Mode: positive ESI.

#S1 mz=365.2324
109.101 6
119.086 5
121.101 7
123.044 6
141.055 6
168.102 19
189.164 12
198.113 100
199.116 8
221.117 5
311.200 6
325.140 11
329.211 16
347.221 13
C21H33O5+; most likely C21H32O5 as [M+H]+. No structure assigned. Much of the strong signal is not assigned to this ion. Retention 7.4 min.

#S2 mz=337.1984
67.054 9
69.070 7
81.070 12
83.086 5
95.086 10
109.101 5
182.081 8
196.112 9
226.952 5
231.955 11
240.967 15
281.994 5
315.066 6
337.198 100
Fragments with one fitting formula: 109.101 C8H13+, 95.086 C7H11+, 83.086 C6H11+, 81.070 C6H9+, 69.070 C5H9+, 67.054 C5H7+. Retention 7.4 min.

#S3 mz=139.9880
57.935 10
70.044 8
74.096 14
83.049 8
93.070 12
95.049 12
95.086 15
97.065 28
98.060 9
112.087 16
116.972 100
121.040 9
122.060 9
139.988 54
Unassigned. Retention 7.5 min.

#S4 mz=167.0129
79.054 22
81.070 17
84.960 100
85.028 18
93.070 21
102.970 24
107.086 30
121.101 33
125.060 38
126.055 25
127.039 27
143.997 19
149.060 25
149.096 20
Ion formula probably C11H3O2+. May be an in-source fragment. Much of the strong signal is not assigned to this ion. Retention 7.6 min.

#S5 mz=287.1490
69.034 6 C4H5O+
113.060 100 C6H9O2+
165.055 14
269.081 9
[M+H]+ of C14H22O6; best candidate, uncertain: C=C(C)C(=O)OCCOCCOCCOC(=O)C(=C)C. Class: Carboxylic acids and derivatives. Retention 7.6 min.
Chance of each structure for C14H22O6 [M+H]+: C=C(C)C(=O)OCCOCCOCCOC(=O)C(=C)C: 0.69; something else: 0.31

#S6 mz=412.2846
143.086 9 C11H11+
170.118 17 C9H16NO2+
182.118 69 C10H16NO2+
196.097 11 C10H14NO3+
196.133 7 C11H18NO2+
213.164 15 C16H21+
214.107 100
217.195 9 C16H25+
224.164 7 C13H22NO2+
225.164 10 C17H21+
231.174 9 C16H23O+
384.290 9 C25H38NO2+ (CO lost)
394.274 28 C26H36NO2+ (H2O lost)
412.284 61 C26H38NO3+ precursor
The ion is C26H38NO3+. Class: Prenol lipids. Retention 7.6 min.

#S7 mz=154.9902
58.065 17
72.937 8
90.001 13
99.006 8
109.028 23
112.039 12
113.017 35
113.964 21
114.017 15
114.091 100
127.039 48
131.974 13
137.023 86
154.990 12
Reads as iron adduct ion (FeC4H7N2O+). A better scan would help confirm this. Retention 7.6 min.

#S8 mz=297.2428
57.070 15 C4H9+
67.054 16 C5H7+
69.070 16 C5H9+
71.086 30 C5H11+
81.070 31 C6H9+
95.086 37 C7H11+
99.081 27 C6H11O+
109.101 19 C8H13+
121.101 15 C9H13+
135.117 14 C10H15+
147.117 17 C11H15+
256.264 100
261.221 14 C18H29O+ (2 H2O lost)
279.232 49 C18H31O2+ (H2O lost)
The ion is C18H33O3+. Retention 7.6 min.

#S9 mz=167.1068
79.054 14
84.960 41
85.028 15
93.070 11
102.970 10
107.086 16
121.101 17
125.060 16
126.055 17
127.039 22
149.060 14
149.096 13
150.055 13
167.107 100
Mass differences fit H2O to 149.096, C3H6 to 125.060, CH2O2 to 121.101, C2H4O2 to 107.086. Fragments with one fitting formula: 149.096 C10H13O+, 125.060 C7H9O2+, 121.101 C9H13+, 107.086 C8H11+, 93.070 C7H9+, 85.028 C4H5O2+, 79.054 C6H7+. Retention 7.6 min.

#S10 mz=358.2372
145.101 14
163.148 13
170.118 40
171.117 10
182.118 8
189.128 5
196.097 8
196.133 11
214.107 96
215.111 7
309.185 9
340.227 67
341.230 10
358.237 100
Mass differences fit H2O to 340.227. Fragments with one fitting formula: 171.117 C13H15+, 170.118 C9H16NO2+, 163.148 C12H19+, 145.101 C11H13+. Retention 7.6 min.

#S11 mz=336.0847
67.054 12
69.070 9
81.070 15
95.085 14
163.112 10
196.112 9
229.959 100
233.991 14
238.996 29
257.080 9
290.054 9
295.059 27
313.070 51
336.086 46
Fragments with one fitting formula: 95.085 C7H11+, 81.070 C6H9+, 69.070 C5H9+, 67.054 C5H7+. Retention 7.6 min.

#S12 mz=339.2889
57.070 35 C4H9+
69.070 45 C5H9+
81.070 45 C6H9+
83.086 47 C6H11+
95.086 44 C7H11+
97.101 32 C7H13+
109.101 25 C8H13+
121.101 27 C9H13+
145.101 53 C11H13+
171.117 36 C13H15+
182.118 37
196.133 54
309.185 48
339.290 100 C21H39O3+ precursor
The ion is C21H39O3+. Retention 7.7 min.

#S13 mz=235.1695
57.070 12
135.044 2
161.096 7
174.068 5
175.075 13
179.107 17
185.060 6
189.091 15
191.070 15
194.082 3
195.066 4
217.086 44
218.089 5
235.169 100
C15H23O2+; most likely C15H22O2 as [M+H]+. No structure assigned. Retention 7.7 min.

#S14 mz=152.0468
78.999 4
87.004 4
88.004 33
89.002 9
97.010 14
98.007 4
100.014 7
110.020 4
110.060 11
111.020 100 C4H8KO+ (C2H3N lost)
112.018 29
115.964 7
133.975 5
138.980 5
Ion formula probably C6H11KNO+. Another ion of the same compound would help confirm this. Retention 7.7 min.

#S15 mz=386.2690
95.086 6 C7H11+
170.118 48 C9H16NO2+
173.133 28 C13H17+
175.148 11 C13H19+
182.118 7 C10H16NO2+
189.164 7 C14H21+
191.180 18 C14H23+
196.097 9 C10H14NO3+
196.133 26 C11H18NO2+
199.148 8 C15H19+
214.107 96
368.258 59 C24H34NO2+ (H2O lost)
369.262 10
386.269 100 C24H36NO3+ precursor
C24H36NO3+; most likely C24H35NO3 as [M+H]+. No structure assigned. Retention 7.7 min.

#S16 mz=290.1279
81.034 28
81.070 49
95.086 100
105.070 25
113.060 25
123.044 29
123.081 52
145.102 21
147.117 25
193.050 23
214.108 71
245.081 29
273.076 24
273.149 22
Fragments with one fitting formula: 147.117 C11H15+, 123.081 C8H11O+, 123.044 C7H7O2+, 113.060 C6H9O2+, 105.070 C8H9+, 95.086 C7H11+, 81.070 C6H9+, 81.034 C5H5O+. Retention 7.7 min.

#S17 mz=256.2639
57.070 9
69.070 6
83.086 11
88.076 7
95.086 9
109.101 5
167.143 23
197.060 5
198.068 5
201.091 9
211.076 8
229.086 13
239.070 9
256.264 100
C16H34NO+; most likely C16H33NO as [M+H]+. No structure assigned. Retention 7.8 min.

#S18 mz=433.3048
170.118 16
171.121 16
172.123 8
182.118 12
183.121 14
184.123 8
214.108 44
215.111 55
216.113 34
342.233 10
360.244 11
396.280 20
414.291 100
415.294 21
Fragments with one fitting formula: 170.118 C9H16NO2+. Retention 7.8 min.

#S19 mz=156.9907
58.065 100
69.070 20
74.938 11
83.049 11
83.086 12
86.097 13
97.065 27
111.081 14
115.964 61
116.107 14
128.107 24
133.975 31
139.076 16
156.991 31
No confident match or formula. Retention 7.8 min.

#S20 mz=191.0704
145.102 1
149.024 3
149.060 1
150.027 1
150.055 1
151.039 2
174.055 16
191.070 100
Reads as calcium adduct ion (CaC5H15N2O3+). A better scan would help confirm this. Retention 7.9 min.

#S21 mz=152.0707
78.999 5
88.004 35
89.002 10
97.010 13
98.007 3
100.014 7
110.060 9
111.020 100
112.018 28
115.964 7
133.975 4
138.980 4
Ion formula probably C8H10NO2+. Much of the strong signal is not assigned to this ion. Retention 7.9 min.

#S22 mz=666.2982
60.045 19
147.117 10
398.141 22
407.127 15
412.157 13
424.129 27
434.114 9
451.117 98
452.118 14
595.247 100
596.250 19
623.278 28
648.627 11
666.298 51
Fragments with one fitting formula: 147.117 C11H15+, 60.045 C2H6NO+. Retention 8.0 min.

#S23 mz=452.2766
89.060 56
133.086 35
145.122 11 C8H17O2+
155.071 14 C8H11O3+
163.133 16 C8H19O3+
182.118 23 C10H16NO2+
236.090 29 C10H15NNaO4+
239.149 42
317.197 11 C17H28NNaO3+•
384.289 11 C25H38NO2+ (CHNaO2 lost)
394.274 14 C26H36NO2+ (H3NaO2 lost)
412.285 12 C26H38NO3+ (HNaO lost)
434.266 18 C26H37NNaO3+ (H2O lost)
452.277 100 C26H39NNaO4+ precursor
C26H39NNaO4+; most likely C26H39NO4 as [M+Na]+. No structure assigned. A better scan would help confirm this. Retention 8.0 min.

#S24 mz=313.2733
57.034 13 C3H5O+
57.070 46 C4H9+
67.055 8 C5H7+
69.070 11 C5H9+
71.086 36 C5H11+
81.070 18 C6H9+
83.086 13 C6H11+
85.101 17 C6H13+
91.054 32 C7H7+
95.086 23 C7H11+
109.101 10 C8H13+
149.023 14
273.076 100
313.274 91 C19H37O3+ precursor
The ion is C19H37O3+. Retention 8.0 min.

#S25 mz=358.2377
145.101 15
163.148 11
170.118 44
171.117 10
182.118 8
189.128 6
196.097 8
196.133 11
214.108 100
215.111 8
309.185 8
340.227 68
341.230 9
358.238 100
Mass differences fit H2O to 340.227. Fragments with one fitting formula: 171.117 C13H15+, 170.118 C9H16NO2+, 163.148 C12H19+, 145.101 C11H13+. Retention 8.0 min.

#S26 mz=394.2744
57.070 2
143.086 10 C11H11+
155.086 2
168.102 3
170.118 8 C9H16NO2+
182.118 69 C10H16NO2+
183.121 5
196.133 4 C11H18NO2+
199.148 4 C15H19+
213.164 20 C16H21+
225.164 13 C17H21+
265.159 3
363.232 2
394.274 100 C26H36NO2+ precursor
Ion formula probably C26H36NO2+. Retention 8.0 min.

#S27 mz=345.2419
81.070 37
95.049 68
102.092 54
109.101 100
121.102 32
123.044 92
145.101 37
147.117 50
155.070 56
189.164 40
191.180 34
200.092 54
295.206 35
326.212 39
Fragments with one fitting formula: 155.070 C8H11O3+, 147.117 C11H15+, 145.101 C11H13+, 123.044 C7H7O2+, 121.102 C9H13+, 109.101 C8H13+, 102.092 C5H12NO+, 95.049 C6H7O+, 81.070 C6H9+. Retention 8.0 min.

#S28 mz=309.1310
57.070 1 C4H9+
59.049 1 C3H7O+
69.070 1 C5H9+
81.070 1 C6H9+
83.086 1 C6H11+
93.070 1 C7H9+
95.086 1 C7H11+
98.060 1
107.086 1 C8H11+
136.062 1
193.123 1 C12H17O2+
225.128 1
291.196 1
309.131 100 C14H22NaO6+ precursor
Ion formula probably C14H22NaO6+. A better scan would help confirm this. Retention 8.0 min.

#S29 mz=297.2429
57.070 15 C4H9+
67.054 14 C5H7+
71.086 23 C5H11+
81.070 28 C6H9+
95.086 24 C7H11+
97.101 12 C7H13+
99.081 25 C6H11O+
107.086 13 C8H11+
109.101 18 C8H13+
135.117 13 C10H15+
145.101 13 C11H13+
147.117 13 C11H15+
256.264 100
279.232 42 C18H31O2+ (H2O lost)
The ion is C18H33O3+. Retention 8.1 min.

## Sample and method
Instrument: Q Exactive
Study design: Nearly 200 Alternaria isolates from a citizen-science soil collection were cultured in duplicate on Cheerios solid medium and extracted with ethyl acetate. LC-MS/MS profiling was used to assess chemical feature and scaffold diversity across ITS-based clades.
Run type: blank
Method: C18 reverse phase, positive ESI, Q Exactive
Data set: Chemical and Genetic Fungal Diversity
Tags: LCMS, ALTERNARIA
